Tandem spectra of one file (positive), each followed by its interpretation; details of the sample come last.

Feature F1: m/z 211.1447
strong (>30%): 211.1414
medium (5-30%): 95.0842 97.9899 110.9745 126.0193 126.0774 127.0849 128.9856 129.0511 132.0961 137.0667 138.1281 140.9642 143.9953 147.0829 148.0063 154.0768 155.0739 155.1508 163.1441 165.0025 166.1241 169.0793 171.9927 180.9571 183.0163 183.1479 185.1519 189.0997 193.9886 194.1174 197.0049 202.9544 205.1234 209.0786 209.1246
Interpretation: Tentative composition C11H19N2O2+. Observed at 4.2 min.

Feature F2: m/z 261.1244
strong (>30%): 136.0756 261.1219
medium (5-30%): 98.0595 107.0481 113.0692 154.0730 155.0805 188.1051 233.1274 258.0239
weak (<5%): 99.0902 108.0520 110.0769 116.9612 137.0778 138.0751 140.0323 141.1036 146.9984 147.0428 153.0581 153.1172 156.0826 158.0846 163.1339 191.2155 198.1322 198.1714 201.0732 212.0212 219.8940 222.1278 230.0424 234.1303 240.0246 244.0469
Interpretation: [M+H]+ of C14H16N2O3; a weak lead is cyclo(tyrosyl-prolyl), O=C1NC(Cc2ccc(O)cc2)C(=O)N2CCCC12 or something close to it. Likely class: Carboxylic acids and derivatives. Observed at 1.8 min.
Chance of each structure for C14H16N2O3 [M+H]+: cyclo(tyrosyl-prolyl), O=C1NC(Cc2ccc(O)cc2)C(=O)N2CCCC12 0.57; none of these 0.43
Fragment ions: 98.0595 C5H8NO+; 99.0902 C5H11N2+; 107.0481 C7H7O+; 113.0692 C5H9N2O+; 136.0756 C8H10NO+; 140.0323 C6H6NO3+; 141.1036 C7H13N2O+; 147.0428 C9H7O2+; 155.0805 C7H11N2O2+; 188.1051 C12H14NO+ (loss of C2H3NO2); 233.1274 C13H17N2O2+ (loss of CO); 261.1219 precursor

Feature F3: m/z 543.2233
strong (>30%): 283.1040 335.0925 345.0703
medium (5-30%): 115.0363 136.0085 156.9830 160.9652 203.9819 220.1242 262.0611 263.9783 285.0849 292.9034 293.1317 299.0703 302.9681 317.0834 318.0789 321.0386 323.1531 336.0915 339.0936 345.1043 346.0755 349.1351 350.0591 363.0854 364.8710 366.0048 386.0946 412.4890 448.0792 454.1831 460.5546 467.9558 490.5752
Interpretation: Composition C28H32N4NaO6+; not identified further. A better scan would help confirm this. Observed at 1.9 min.
Fragment ions: 115.0363 C3H8NaO3+; 318.0789 C19H12NO4+; 336.0915 C16H15N3NaO4+; 345.0703 C19H14NaO5+; 350.0591 C17H13NNaO6+; 386.0946 C21H17NNaO5+

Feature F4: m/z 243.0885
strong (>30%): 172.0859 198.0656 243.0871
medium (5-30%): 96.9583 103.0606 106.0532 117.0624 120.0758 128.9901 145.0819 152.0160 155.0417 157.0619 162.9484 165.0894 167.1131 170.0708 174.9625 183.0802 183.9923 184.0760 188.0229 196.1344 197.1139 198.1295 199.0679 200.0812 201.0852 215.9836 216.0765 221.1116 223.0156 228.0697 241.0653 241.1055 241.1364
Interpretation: Tentatively lumichrome, Cc1cc2nc3[nH]c(=O)[nH]c(=O)c3nc2cc1C (C12H10N4O2, [M+H]+). Observed at 4.3 min.

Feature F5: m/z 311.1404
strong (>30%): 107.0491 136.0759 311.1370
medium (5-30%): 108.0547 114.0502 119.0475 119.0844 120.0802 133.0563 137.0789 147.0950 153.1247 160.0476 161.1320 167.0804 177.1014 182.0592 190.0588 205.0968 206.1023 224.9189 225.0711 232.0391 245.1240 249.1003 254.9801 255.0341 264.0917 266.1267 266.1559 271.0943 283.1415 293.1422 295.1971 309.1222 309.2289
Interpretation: Tentative composition C18H19N2O3+. Observed at 3.8 min.
Chance of each structure for C18H18N2O3 [M+H]+: cyclo(L-Tyr-Phe), O=C1NC(Cc2ccc(O)cc2)C(=O)NC1Cc1ccccc1 0.14; none of these 0.86
Fragment ions: 107.0491 C7H7O+; 119.0475 C8H7O+; 119.0844 C9H11+; 120.0802 C8H10N+; 136.0759 C8H10NO+; 167.0804 C8H11N2O2+; 177.1014 C10H13N2O+; 182.0592 C12H8NO+; 205.0968 C11H13N2O2+; 249.1003 C16H13N2O+ (loss of C2H6O2); 283.1415 C17H19N2O2+ (loss of CO); 311.1370 precursor

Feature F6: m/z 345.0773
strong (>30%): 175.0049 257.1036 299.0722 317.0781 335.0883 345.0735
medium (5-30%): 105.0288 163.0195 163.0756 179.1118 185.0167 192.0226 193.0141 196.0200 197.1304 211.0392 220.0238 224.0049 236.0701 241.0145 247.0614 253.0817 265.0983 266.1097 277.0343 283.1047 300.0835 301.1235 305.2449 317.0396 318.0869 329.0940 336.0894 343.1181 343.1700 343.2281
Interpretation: Mass differences fit CO to 317.0781, CH2O2 to 299.0722. Observed at 2.0 min.

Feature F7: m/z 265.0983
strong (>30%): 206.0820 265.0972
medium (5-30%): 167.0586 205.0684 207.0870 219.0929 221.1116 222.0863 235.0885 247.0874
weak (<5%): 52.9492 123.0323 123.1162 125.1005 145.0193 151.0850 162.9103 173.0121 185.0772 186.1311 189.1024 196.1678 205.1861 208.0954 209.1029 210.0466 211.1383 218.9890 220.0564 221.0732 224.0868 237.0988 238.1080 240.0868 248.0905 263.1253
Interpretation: C16H13N2O2+; most likely C16H12N2O2 as [M+H]+. No structure assigned. Observed at 4.2 min.
Chance of each structure for C16H12N2O2 [M+H]+: Perlolyrine, OCc1ccc(-c2nccc3c2[nH]c2ccccc23)o1 0.46; [2-(9H-pyrido[3,4-b]indol-1-yl)furan-3-yl]methanol, OCc1ccoc1-c1nccc2c1[nH]c1ccccc12 0.08; OCc1ccc(-c2nccc3[nH]c4ccccc4c23)o1 0.06; none of these 0.40
Fragment ions: 167.0586 C11H7N2+ (loss of C5H6O2); 219.0929 C15H11N2+ (loss of CH2O2); 235.0885 C15H11N2O+ (loss of CH2O); 247.0874 C16H11N2O+ (loss of H2O); 265.0972 precursor

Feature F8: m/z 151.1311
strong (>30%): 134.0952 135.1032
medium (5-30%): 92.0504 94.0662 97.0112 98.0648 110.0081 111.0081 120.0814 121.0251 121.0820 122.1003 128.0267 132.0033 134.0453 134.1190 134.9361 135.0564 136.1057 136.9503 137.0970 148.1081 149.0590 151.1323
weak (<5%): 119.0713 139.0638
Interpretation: Not annotated. Observed at 3.7 min.

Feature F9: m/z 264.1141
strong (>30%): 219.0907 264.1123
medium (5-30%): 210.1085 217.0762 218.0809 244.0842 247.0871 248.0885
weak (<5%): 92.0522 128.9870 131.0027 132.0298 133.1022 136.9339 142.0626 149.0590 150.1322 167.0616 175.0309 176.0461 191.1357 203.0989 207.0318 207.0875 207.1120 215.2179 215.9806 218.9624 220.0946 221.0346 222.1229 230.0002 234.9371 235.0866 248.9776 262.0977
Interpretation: Tentative composition C16H14N3O+. Observed at 3.3 min.
Fragment ions: 167.0616 C11H7N2+ (loss of C5H7NO); 217.0762 C15H9N2+ (loss of CH5NO); 219.0907 C15H11N2+ (loss of CH3NO); 235.0866 C15H11N2O+ (loss of CH3N); 247.0871 C16H11N2O+ (loss of NH3); 264.1123 precursor

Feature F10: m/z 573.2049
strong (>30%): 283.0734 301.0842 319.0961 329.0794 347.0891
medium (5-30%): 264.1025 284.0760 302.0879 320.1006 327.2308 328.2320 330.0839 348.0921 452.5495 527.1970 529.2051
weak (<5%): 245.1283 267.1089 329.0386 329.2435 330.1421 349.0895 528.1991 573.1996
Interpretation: Mass differences fit CH2O2 to 527.1970. Tentative formulas, best first: C26H39O10P2+ (score 0.14, explains 97%). Observed at 3.8 min.

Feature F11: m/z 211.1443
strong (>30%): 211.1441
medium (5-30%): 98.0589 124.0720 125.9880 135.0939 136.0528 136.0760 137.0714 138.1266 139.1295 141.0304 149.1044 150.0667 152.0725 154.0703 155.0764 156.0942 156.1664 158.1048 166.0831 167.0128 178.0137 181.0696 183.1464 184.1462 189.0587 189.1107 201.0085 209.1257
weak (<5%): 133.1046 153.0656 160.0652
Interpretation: Tentative composition C11H19N2O2+. A better scan would help confirm this. Observed at 3.6 min.

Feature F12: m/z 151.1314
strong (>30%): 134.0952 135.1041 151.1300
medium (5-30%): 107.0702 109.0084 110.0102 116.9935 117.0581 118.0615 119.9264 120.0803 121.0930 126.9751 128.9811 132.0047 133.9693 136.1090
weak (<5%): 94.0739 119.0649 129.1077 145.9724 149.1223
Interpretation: Tentative composition C10H16N+. What was isolated is the M+1 isotope of that ion. Observed at 4.5 min.

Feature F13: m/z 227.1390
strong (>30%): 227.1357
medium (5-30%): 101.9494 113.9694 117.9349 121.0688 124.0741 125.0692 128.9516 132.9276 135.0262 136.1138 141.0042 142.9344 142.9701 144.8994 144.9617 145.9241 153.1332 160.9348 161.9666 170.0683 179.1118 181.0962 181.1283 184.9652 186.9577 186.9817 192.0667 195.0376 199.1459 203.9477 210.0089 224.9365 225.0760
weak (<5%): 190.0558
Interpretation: Composition C11H19N2O3+; not identified further. A better scan would help confirm this. Much of the strong signal is not assigned to this ion. Observed at 2.2 min.

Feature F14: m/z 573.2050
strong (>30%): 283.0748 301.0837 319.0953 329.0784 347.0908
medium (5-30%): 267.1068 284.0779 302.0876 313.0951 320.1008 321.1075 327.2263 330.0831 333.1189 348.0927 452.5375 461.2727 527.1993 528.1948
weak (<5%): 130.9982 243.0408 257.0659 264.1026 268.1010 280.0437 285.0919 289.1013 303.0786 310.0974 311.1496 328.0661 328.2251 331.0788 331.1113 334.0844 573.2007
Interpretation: Mass differences fit CH2O2 to 527.1993. Tentative formulas, best first: C35H29N2O6+ (score 0.19, explains 92%). Observed at 3.8 min.

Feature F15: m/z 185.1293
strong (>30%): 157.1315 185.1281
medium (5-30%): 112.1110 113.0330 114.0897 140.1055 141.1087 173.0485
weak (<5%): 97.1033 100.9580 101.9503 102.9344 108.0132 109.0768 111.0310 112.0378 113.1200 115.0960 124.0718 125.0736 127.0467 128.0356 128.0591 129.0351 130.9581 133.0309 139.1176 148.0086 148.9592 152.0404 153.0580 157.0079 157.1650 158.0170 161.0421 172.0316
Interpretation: Tentative composition C9H17N2O2+. Likely class: Carboxylic acids and derivatives. Observed at 2.4 min.
Chance of each structure for C9H16N2O2 [M+H]+: 3-methyl-6-(2-methylpropyl)piperazine-2,5-dione, CC(C)CC1NC(=O)C(C)NC1=O 0.14; 3-[(2S)-Butan-2-yl]-6-methylpiperazine-2,5-dione, CCC(C)C1NC(=O)C(C)NC1=O 0.08; none of these 0.78
Fragment ions: 109.0768 C6H9N2+ (loss of C3H8O2); 112.0378 C5H6NO2+ (loss of C4H11N); 112.1110 C7H14N+ (loss of C2H3NO2); 113.0330 C4H5N2O2+ (loss of C5H12); 114.0897 C6H12NO+ (loss of C3H5NO); 140.1055 C8H14NO+ (loss of CH3NO); 157.1315 C8H17N2O+ (loss of CO); 185.1281 precursor

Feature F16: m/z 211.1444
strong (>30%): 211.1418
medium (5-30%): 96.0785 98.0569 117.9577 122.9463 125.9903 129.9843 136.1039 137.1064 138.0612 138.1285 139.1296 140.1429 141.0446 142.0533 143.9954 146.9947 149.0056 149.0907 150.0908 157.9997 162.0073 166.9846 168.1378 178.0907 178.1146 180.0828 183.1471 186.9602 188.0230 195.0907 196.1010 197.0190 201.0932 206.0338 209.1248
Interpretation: Tentative composition C11H19N2O2+. A better scan would help confirm this. Observed at 4.1 min.

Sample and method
Source given for the study: mixed oral bacterial isolates
Instrument: maXis
Sample metadata: material: biofilm extract
Dataset: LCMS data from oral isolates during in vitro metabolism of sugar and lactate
